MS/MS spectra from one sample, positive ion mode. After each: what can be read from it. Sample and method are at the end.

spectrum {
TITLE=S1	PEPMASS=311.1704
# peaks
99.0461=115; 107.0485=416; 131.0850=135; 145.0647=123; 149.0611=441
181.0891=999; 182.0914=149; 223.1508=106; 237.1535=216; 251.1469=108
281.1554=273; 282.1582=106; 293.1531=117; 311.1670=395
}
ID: Ranked ion formulas (unconfirmed): C17H27O3S+ (89% of fragment height); C14H23N4O4+ (71% of fragment height). Mass differences fit C2H4O2 to 251.1469. tR 287 s.

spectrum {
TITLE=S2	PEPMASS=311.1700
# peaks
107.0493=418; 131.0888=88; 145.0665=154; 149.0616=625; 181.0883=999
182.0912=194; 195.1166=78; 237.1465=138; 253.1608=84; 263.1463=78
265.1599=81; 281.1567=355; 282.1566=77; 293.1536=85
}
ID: Ranked ion formulas (unconfirmed): C17H27O3S+ (90% of fragment height). Mass differences fit CH2O to 281.1567. tR 289 s.

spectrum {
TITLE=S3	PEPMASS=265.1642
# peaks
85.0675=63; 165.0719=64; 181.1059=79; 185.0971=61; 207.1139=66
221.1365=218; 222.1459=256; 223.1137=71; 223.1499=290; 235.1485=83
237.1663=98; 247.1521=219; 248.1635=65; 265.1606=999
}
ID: Ranked ion formulas (unconfirmed): C16H25OS+ (76% of fragment height). Mass differences fit H2O to 247.1521. tR 289 s.

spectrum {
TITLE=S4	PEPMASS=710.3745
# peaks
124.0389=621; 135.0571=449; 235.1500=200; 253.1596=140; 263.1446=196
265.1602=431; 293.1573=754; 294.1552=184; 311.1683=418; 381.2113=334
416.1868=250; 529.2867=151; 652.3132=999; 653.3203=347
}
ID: Ranked ion formulas (unconfirmed): C36H56NO13+ (94% of fragment height). tR 290 s.

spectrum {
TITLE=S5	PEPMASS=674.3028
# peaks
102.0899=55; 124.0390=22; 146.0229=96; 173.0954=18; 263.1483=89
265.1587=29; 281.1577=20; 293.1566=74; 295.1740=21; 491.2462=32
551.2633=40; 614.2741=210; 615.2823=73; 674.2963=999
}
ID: Ranked ion formulas (unconfirmed): C31H48NO15+ (97% of fragment height). tR 292 s.

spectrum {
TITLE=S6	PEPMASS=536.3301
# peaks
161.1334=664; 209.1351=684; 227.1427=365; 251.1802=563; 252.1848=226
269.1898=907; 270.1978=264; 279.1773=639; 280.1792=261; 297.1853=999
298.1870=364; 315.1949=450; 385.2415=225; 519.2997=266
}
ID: Ranked ion formulas (unconfirmed): C28H46N3O7+ (96% of fragment height). Mass differences fit NH3 to 519.2997. tR 297 s.

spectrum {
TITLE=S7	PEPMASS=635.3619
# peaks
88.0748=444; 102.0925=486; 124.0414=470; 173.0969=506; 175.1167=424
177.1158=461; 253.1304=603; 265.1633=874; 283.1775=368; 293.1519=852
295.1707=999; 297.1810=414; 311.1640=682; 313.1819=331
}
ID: Small ions: 88.0748 C4H10NO+. tR 301 s.

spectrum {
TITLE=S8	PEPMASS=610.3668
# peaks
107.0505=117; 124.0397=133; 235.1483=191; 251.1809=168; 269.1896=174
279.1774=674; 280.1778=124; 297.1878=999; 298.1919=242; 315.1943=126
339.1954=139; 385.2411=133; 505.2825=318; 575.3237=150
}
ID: Mass differences fit H2O + NH3 to 575.3237. tR 301 s.

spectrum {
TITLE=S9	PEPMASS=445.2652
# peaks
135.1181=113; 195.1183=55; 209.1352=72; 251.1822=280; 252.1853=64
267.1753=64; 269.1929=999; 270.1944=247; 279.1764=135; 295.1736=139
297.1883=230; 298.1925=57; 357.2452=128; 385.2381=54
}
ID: Best ion formula, uncertain: C20H37N4O7+. The call may need more than this one scan. tR 303 s.

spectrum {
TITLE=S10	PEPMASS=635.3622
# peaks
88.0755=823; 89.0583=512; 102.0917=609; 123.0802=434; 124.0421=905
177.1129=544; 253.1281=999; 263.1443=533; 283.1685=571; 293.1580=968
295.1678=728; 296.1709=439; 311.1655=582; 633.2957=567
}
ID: Small ions: 89.0583 C4H9O2+, 88.0755 C4H10NO+. tR 304 s.

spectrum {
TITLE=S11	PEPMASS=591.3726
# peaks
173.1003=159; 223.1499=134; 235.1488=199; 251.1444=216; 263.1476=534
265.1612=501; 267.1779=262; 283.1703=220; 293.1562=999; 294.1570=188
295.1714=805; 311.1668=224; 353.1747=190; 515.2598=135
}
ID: Ranked ion formulas (unconfirmed): C34H55O6S+ (92% of fragment height). tR 306 s.

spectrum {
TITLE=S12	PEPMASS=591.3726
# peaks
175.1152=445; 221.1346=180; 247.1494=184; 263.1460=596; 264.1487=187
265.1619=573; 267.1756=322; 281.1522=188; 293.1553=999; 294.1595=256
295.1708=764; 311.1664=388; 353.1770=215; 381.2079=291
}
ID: Ranked ion formulas (unconfirmed): C34H55O6S+ (100% of fragment height). tR 309 s.

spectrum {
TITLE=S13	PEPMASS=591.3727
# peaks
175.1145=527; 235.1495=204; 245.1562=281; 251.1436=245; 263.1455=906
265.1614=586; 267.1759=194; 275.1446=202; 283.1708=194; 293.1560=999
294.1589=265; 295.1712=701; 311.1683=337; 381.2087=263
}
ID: Ranked ion formulas (unconfirmed): C34H55O6S+ (100% of fragment height). tR 311 s.

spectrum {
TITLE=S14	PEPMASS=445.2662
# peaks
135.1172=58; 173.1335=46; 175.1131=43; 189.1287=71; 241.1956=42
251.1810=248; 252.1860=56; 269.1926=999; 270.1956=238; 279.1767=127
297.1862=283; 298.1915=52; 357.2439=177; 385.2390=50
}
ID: Best ion formula, uncertain: C20H37N4O7+. The call may need more than this one scan. (p = 0.52). tR 315 s.
Peak assignments: 279.1767 C13H27O6+ | 241.1956 C18H25+ | 189.1287 C13H17O+ | 175.1131 C12H15O+ | 173.1335 C13H17+ | 135.1172 C10H15+

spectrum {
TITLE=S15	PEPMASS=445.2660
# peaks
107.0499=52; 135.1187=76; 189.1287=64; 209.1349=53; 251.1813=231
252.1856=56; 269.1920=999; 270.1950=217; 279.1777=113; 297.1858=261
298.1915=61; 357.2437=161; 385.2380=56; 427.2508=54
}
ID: Best ion formula, uncertain: C20H37N4O7+. The call may need more than this one scan. (p = 0.55). tR 316 s.
Peak assignments: 427.2508 C20H35N4O6+ (H2O lost) | 189.1287 C13H17O+ | 107.0499 C7H7O+

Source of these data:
Organism or sample type: Euphorbia myrsinites
MS platform: Maxis II q-TOF
Study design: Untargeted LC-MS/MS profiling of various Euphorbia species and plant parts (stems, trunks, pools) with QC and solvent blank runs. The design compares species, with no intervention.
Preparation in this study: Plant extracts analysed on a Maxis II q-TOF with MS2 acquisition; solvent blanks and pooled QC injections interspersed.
Material: stem
Title: Various plant parts
MassIVE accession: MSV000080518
